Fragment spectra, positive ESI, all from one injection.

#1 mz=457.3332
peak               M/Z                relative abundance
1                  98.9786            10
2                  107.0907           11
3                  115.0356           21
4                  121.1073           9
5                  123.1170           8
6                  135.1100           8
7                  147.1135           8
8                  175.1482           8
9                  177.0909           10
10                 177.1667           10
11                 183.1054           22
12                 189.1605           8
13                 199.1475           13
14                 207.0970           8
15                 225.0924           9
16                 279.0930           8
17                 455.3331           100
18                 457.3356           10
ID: Best ion formula, uncertain: C29H45O4+. A better scan would help confirm this. Some main peaks are unassigned, so the spectrum may be mixed. Observed at 7.1 min.

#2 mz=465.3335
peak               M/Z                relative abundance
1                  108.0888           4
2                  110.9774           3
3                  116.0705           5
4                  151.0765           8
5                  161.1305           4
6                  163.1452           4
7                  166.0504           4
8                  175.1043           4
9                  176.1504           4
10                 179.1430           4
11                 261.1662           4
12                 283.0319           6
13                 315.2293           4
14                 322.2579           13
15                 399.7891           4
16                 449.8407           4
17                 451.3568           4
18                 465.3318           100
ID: Best ion formula, uncertain: C29H46NaO3+. A better scan would help confirm this. Observed at 7.7 min.

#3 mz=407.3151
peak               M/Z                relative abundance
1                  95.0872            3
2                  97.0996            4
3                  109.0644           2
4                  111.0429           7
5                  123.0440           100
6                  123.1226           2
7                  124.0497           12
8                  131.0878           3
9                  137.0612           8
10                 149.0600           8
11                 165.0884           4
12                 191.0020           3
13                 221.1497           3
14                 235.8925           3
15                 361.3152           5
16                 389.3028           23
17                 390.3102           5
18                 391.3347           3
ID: Likely formula C25H42O4 ([M+H]+, ion C25H43O4+). (p = 0.83). Observed at 7.6 min.
Assigned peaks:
123.0440 C7H7O2+
149.0600 C9H9O2+

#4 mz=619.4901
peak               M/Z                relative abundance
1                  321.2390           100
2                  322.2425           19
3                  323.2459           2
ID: Best ion formula, uncertain: C36H68NaO6+. (p = 0.82). Observed at 7.2 min.
Assigned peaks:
321.2390 C18H34NaO3+

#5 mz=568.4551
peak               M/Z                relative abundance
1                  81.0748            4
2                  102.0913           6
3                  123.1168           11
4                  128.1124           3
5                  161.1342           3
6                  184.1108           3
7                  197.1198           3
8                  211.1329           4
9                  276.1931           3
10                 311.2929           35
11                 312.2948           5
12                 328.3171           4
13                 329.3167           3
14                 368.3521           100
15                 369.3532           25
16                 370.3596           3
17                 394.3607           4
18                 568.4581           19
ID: Likely formula C33H61NO6 ([M+H]+, ion C33H62NO6+). (p = 0.81). Observed at 7.6 min.
Candidates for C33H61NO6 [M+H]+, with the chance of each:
CCCCCCCCCCCCCCCCCC(=O)OCCN1C(C)(C)CC(OC(=O)CCC(=O)O)CC1(C)C (in silico): 21%
none of these: 79%
Assigned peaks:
102.0913 C5H12NO+
123.1168 C9H15+
211.1329 C12H19O3+
311.2929 C20H39O2+
368.3521 C23H46NO2+
568.4581 C33H62NO6+ (precursor)

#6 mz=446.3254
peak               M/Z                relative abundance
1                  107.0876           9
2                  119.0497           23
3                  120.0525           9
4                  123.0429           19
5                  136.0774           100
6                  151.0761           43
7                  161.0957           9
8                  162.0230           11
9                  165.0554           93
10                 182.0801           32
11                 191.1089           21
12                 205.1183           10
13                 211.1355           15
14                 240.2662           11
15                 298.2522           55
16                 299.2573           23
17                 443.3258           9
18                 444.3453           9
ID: The ion is C27H44NO4+. Likely class: Carboxylic acids and derivatives. (p = 1.00). Observed at 7.6 min.
Assigned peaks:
119.0497 C8H7O+
151.0761 C9H11O2+
161.0957 C11H13O+
165.0554 C9H9O3+
211.1355 C15H17N+•
298.2522 C21H32N+

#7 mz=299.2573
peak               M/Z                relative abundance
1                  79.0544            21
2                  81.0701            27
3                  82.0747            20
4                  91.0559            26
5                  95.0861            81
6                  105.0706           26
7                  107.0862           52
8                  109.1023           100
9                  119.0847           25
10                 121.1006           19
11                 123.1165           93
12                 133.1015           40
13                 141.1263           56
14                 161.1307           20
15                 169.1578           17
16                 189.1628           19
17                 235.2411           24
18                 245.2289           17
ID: The ion is C18H35O3+. Likely class: Fatty Acyls. (p = 1.00). Observed at 7.3 min.
Assigned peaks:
79.0544 C6H7+
81.0701 C6H9+
95.0861 C7H11+
105.0706 C8H9+
107.0862 C8H11+
119.0847 C9H11+
121.1006 C9H13+
123.1165 C9H15+
133.1015 C10H13+
169.1578 C11H21O+
235.2411 C17H31+ loss of CH2O2 + H2O

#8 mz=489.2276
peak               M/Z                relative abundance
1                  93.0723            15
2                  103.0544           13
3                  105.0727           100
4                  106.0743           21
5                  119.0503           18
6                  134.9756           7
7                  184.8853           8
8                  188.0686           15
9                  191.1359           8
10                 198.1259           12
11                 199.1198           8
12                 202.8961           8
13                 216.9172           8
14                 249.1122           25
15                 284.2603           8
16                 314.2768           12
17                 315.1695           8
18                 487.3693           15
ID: Best ion formula, uncertain: C30H33O6+. This ion alone may not settle the call. Some main peaks are unassigned, so the spectrum may be mixed. Observed at 7.5 min.

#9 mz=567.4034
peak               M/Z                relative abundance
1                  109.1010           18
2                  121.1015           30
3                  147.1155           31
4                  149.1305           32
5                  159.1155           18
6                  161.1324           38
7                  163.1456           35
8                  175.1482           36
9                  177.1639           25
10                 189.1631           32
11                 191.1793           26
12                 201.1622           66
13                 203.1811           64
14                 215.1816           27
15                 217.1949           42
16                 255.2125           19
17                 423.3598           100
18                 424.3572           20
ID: Best ion formula, uncertain: C36H55O5+. A better scan would help confirm this. Observed at 7.8 min.

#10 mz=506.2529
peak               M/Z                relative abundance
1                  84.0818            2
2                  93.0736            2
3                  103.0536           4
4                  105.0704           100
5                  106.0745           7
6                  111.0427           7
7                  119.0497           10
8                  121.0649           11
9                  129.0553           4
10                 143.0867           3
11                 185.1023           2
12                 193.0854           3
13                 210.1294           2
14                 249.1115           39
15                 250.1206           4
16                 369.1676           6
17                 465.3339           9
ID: Tentatively Cc1ccc(C2OCC(C3OC(c4ccc(C)cc4)OC4COC(c5ccc(C)cc5)OC43)O2)cc1 or a related isomer (C30H32O6, [M+NH4]+). (p = 0.51). Observed at 7.5 min.
Candidates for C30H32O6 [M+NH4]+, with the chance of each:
Cc1ccc(C2OCC(C3OC(c4ccc(C)cc4)OC4COC(c5ccc(C)cc5)OC43)O2)cc1: 19%
none of these: 81%
Assigned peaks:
105.0704 C8H9+
119.0497 C8H7O+
121.0649 C8H9O+
129.0553 C6H9O3+
249.1115 C14H17O4+

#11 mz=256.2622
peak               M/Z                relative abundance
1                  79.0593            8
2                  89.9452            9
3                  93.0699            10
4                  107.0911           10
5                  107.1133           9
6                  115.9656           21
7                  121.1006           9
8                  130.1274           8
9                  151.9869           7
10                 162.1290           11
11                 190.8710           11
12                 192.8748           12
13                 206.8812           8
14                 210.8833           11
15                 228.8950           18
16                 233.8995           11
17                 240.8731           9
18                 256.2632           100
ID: Best ion formula, uncertain: C16H34NO+. A better scan would help confirm this. Some main peaks are unassigned, so the spectrum may be mixed. Observed at 7.7 min.

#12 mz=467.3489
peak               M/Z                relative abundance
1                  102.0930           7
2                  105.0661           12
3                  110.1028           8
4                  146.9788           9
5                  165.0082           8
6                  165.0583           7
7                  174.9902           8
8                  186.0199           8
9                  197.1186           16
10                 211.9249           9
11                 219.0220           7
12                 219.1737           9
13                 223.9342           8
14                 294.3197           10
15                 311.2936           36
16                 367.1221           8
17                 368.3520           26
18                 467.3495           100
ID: The ion is C29H48NaO3+. This ion alone may not settle the call. Observed at 7.5 min.

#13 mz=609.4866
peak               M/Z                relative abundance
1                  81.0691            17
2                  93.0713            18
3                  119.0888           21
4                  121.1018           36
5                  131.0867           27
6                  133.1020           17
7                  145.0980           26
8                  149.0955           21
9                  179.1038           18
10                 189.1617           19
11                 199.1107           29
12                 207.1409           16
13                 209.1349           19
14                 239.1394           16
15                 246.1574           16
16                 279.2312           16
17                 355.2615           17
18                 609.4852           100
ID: Best ion formula, uncertain: C40H65O4+. Observed at 8.0 min.

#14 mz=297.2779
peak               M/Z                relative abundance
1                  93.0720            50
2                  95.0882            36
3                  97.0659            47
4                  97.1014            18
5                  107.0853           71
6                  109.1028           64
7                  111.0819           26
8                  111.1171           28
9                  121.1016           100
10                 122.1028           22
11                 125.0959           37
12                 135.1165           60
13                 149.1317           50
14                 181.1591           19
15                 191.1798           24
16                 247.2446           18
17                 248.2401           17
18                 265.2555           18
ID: The ion is C19H37O2+. A better scan would help confirm this. Observed at 8.0 min.

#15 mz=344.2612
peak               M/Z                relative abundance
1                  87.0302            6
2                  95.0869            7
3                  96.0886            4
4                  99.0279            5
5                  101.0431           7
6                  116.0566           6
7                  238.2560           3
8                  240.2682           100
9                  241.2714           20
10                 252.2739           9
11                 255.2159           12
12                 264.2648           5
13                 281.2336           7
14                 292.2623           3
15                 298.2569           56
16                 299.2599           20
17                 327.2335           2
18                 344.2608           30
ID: Losses from the precursor: CH2O2 to 298.2569. Candidate ion formulas, none certain: C19H38NO2S+ (score 0.16, explains 35%). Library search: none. Observed at 7.4 min.

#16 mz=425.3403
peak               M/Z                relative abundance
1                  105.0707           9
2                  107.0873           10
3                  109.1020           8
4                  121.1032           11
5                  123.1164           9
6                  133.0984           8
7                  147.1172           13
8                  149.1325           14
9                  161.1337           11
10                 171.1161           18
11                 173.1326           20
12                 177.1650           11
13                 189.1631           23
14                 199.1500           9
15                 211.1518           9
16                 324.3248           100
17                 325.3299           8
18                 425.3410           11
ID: Best ion formula, uncertain: C29H45O2+. Observed at 7.2 min.

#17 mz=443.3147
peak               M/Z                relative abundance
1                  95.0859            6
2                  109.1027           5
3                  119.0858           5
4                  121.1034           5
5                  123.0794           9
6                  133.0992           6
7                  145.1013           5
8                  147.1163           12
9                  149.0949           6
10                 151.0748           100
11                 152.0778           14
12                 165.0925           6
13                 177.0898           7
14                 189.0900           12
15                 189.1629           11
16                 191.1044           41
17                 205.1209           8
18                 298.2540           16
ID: Best ion formula, uncertain: C28H43O4+. A better scan would help confirm this. (p = 0.90). Observed at 7.7 min.
Candidates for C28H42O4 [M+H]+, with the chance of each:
atomaric acid, COc1cc(C)c(O)c(CC2(C)C(C)CCC3(C)C(CCC(=O)O)C(=C(C)C)CCC23)c1: 28%
CC(=CCCC(C)=CCCC1(C)CCc2cc(O)c(C)c(C)c2O1)CCC=C(CO)CO: 6%
COc1cc(C)c(O)c(CC=C(C)CC(=O)C=C(C)CCCC(C)C(O)CC=C(C)C)c1: 3%
none of these: 63%
Assigned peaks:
95.0859 C7H11+
119.0858 C9H11+
145.1013 C11H13+
147.1163 C11H15+
151.0748 C9H11O2+
189.1629 C14H21+

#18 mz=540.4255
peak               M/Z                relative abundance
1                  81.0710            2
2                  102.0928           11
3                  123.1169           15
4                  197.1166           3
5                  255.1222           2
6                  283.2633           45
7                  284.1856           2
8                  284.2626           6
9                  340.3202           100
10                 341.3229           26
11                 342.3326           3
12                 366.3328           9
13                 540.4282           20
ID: Likely formula C31H57NO6 ([M+H]+, ion C31H58NO6+). Likely class: Fatty Acyls. (p = 0.80). Observed at 7.1 min.
Candidates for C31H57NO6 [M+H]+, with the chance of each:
CCCCCCCCCCCCCCCC(=O)OCCN1C(C)(C)CC(OC(=O)CCC(=O)O)CC1(C)C (in silico): 23%
none of these: 77%
Assigned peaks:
123.1169 C9H15+
283.2633 C18H35O2+
340.3202 C21H42NO2+
540.4282 C31H58NO6+ (precursor)

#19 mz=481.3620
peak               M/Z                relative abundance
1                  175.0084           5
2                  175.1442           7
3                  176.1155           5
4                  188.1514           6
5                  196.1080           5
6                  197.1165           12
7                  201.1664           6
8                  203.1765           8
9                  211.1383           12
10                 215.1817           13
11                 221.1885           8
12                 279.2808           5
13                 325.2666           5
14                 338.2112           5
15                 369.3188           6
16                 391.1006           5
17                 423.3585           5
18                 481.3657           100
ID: Best ion formula, uncertain: C30H50NaO3+. A better scan would help confirm this. Observed at 7.3 min.

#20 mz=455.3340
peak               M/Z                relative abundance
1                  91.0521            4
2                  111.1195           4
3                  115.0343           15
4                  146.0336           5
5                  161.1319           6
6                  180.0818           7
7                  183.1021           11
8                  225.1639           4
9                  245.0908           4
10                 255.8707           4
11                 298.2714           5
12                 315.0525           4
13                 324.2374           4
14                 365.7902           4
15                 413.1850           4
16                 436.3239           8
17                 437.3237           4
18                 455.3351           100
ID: Best ion formula, uncertain: C24H48NaO6+. A better scan would help confirm this. Observed at 7.2 min.

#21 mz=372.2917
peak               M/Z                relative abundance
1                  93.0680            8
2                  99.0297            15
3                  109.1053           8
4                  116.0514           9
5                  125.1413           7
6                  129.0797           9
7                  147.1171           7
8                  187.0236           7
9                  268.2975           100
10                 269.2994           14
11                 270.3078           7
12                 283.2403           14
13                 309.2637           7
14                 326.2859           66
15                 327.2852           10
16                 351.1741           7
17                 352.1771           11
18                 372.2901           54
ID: Losses from the precursor: CH2O2 to 326.2859. Low-mass fragments fit 147.1171 C11H15+. No formula scored well. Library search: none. Observed at 8.1 min.

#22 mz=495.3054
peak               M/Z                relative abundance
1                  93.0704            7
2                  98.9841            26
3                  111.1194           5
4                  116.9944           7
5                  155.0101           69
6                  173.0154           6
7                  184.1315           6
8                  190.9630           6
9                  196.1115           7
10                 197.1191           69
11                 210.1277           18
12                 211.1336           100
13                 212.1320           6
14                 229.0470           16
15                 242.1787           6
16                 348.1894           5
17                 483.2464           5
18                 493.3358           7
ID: A weak lead: LPG O-18:2, C24H47O8P, [M+H]+. (p = 0.59). Observed at 7.2 min.
Assigned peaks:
93.0704 C7H9+
98.9841 H4O4P+
155.0101 C3H8O5P+
211.1336 C12H19O3+
229.0470 C6H14O7P+

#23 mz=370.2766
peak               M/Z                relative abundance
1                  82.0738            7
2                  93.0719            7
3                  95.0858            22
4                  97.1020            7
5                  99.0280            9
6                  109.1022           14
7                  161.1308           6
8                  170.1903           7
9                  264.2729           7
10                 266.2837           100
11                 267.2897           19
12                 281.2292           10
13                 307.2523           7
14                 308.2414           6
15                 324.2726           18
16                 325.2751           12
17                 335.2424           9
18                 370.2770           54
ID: Likely formula C21H39NO2S ([M+H]+, ion C21H40NO2S+). Likely class: Carboxylic acids and derivatives. (p = 0.79). Observed at 7.5 min.
Candidates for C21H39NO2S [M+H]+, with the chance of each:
CCCCCCCCC=CCCCCCCCC1NC(C(=O)O)CS1 (in silico): 20%
CCCCCC=CCC=CCCCCCCCCNC(CS)C(=O)O: 3%
none of these: 77%
Assigned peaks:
95.0858 C7H11+
97.1020 C7H13+
109.1022 C8H13+
170.1903 C11H24N+
266.2837 C18H36N+
281.2292 C18H33S+ loss of C3H7NO2
308.2414 C19H34NS+ loss of C2H6O2
324.2726 C20H38NS+ loss of CH2O2
335.2424 C21H35OS+ loss of H2O + NH3
370.2770 C21H40NO2S+ (precursor)

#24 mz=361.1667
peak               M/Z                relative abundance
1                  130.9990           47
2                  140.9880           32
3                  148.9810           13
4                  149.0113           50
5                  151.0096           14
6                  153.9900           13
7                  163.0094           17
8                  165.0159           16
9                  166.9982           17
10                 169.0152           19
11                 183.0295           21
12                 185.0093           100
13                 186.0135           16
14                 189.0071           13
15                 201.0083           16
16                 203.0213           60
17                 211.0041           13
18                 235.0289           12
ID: Reads as metal adduct ion. A better scan would help confirm this. (p = 0.69). Observed at 8.0 min.

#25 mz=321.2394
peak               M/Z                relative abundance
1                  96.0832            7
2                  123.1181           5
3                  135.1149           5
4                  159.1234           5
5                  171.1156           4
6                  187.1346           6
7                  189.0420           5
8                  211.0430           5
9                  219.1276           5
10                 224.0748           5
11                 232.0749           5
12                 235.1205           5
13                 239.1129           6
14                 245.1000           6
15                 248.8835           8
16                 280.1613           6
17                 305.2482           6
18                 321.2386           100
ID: The ion is C18H34NaO3+. This ion alone may not settle the call. Observed at 7.2 min.

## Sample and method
Organism or sample type: Mus musculus
Acquired on: impact
Sample: method: C18 RP-UHPLC, Bruker Maxis Impact, positive ESI; material: caecum tissue; health: healthy; extract: methanol-water (1:1)
Data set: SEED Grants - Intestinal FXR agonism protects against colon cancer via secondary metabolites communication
Keywords: SEED Grants, Mouse, GNPS, Metabolomics
